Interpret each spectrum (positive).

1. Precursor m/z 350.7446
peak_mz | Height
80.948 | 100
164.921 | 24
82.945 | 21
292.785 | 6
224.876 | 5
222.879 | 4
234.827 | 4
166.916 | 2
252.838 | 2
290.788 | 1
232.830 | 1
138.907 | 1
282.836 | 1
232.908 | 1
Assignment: Reads as inorganic or metal-containing ion. Observed at 0.7 min.

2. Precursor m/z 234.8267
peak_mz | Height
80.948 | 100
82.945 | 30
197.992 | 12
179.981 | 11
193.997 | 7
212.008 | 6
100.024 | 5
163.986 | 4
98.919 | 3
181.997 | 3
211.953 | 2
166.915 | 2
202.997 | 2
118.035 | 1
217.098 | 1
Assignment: Reads as inorganic or metal-containing ion. A better scan would help confirm this. Observed at 0.7 min.

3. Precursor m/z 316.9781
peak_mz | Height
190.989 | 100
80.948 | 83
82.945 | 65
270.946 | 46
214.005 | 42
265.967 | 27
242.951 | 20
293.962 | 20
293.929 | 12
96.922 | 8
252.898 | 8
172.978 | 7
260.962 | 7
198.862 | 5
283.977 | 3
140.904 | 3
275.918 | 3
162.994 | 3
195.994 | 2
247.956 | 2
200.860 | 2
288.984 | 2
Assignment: Reads as inorganic or metal-containing ion. Observed at 0.6 min.

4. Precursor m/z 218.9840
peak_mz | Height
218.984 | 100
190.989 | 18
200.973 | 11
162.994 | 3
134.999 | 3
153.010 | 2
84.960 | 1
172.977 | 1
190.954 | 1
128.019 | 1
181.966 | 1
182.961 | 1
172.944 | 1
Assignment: Reads as inorganic or metal-containing ion. A better scan would help confirm this. Observed at 0.6 min.

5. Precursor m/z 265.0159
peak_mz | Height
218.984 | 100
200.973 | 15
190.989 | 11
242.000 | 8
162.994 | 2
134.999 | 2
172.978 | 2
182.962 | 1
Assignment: Reads as metal adduct ion. Observed at 0.6 min.

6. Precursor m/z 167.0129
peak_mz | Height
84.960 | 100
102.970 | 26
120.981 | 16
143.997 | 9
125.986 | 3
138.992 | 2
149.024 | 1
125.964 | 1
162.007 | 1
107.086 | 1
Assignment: Reads as inorganic or metal-containing ion. Observed at 0.5 min.

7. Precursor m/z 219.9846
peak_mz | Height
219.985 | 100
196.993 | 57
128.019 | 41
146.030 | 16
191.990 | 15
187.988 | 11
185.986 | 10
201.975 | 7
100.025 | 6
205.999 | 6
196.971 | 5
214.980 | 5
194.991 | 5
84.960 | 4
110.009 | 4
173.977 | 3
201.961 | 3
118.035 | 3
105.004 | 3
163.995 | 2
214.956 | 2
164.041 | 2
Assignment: Reads as inorganic or metal-containing ion. A better scan would help confirm this. Observed at 0.6 min.

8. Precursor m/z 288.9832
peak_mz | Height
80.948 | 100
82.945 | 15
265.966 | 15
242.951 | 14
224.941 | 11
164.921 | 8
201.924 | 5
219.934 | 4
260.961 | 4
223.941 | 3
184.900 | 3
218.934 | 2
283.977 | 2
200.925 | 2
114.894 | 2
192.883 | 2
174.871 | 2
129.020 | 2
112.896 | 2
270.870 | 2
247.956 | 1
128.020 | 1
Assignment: Reads as inorganic or metal-containing ion. Observed at 0.6 min.

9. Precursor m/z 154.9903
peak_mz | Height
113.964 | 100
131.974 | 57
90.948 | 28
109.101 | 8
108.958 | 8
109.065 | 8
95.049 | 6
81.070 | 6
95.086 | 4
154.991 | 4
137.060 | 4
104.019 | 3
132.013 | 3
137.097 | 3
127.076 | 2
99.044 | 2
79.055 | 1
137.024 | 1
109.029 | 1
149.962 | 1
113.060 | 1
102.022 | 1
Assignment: Reads as iron adduct ion (FeC4H7N2O+). Observed at 0.5 min.

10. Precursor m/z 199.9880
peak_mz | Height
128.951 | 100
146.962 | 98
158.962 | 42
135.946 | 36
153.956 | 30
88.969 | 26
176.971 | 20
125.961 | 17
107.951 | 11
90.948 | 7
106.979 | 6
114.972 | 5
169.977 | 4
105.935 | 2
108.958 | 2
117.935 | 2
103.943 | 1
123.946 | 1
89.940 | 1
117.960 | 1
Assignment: Reads as inorganic or metal-containing ion. Observed at 0.5 min.

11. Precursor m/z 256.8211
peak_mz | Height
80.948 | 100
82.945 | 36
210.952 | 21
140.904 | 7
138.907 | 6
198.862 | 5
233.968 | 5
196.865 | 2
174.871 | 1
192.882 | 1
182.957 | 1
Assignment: Reads as inorganic or metal-containing ion. Observed at 0.7 min.

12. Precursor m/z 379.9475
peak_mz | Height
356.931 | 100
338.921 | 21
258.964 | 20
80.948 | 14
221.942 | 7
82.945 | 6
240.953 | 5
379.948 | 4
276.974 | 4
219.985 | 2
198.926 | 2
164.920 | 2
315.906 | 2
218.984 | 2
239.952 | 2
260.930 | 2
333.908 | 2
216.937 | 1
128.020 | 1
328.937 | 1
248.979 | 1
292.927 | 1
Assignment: Reads as inorganic or metal-containing ion. Observed at 0.6 min.

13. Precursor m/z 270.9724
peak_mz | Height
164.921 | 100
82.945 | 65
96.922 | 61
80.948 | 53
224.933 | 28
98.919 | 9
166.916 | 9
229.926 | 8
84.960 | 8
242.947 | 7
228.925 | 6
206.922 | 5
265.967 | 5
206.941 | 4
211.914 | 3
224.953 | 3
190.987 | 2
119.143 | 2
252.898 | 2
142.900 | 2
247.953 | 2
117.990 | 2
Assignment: Reads as inorganic or metal-containing ion. Observed at 0.6 min.

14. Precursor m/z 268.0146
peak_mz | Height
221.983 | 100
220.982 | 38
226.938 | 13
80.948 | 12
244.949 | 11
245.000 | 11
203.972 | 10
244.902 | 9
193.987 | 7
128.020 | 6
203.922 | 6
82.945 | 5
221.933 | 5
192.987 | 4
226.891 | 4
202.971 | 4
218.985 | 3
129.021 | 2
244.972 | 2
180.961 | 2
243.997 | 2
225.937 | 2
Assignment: Reads as inorganic or metal-containing ion. Observed at 0.6 min.

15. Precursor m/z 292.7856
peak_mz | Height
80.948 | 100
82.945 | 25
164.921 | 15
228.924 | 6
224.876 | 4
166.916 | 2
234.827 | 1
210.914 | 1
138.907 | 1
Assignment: Reads as inorganic or metal-containing ion. Observed at 0.7 min.

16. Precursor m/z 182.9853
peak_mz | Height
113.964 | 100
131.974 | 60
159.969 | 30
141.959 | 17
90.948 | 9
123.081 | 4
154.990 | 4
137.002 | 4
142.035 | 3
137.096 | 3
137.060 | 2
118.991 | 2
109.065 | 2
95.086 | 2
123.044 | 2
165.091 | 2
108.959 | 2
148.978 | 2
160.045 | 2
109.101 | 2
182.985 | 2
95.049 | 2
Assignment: Reads as iron adduct ion (FeC5H7N2O2+). A better scan would help confirm this. Observed at 0.5 min.

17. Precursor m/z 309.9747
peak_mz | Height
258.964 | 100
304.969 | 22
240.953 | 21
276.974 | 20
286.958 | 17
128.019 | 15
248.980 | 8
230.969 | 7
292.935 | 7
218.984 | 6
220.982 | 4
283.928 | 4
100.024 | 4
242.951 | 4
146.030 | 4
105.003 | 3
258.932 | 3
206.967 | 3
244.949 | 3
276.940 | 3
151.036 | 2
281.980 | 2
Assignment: Reads as inorganic or metal-containing ion. Observed at 0.6 min.

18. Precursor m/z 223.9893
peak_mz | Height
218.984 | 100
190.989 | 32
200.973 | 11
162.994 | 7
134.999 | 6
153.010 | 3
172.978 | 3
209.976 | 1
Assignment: Reads as metal adduct ion. Observed at 0.6 min.

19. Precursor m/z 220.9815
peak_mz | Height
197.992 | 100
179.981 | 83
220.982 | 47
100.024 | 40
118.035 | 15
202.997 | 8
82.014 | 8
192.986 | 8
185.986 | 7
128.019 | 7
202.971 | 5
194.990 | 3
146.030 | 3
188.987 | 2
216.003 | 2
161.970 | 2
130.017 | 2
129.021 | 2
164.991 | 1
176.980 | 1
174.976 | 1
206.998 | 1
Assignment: Reads as inorganic or metal-containing ion. A better scan would help confirm this. Observed at 0.6 min.

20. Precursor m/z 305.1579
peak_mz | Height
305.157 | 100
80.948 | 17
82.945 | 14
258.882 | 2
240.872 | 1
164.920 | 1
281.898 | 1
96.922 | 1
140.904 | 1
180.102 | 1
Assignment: Composition C12H26NaO7+; not identified further. This ion alone may not settle the call. Observed at 0.7 min.

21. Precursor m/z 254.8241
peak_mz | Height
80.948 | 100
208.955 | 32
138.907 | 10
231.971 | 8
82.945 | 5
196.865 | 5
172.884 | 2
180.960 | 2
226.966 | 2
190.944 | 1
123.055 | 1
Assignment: Reads as inorganic or metal-containing ion. Observed at 0.7 min.

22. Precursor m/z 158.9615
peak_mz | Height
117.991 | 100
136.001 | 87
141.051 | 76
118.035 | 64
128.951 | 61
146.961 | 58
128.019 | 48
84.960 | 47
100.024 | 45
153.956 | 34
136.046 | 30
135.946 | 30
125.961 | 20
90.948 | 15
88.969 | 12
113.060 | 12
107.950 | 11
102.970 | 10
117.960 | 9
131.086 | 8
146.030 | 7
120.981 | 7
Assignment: Reads as inorganic or metal-containing ion. A better scan would help confirm this. Observed at 0.6 min.

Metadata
Source given for the study: environmental samples
Mass spectrometer: Q Exactive
Material: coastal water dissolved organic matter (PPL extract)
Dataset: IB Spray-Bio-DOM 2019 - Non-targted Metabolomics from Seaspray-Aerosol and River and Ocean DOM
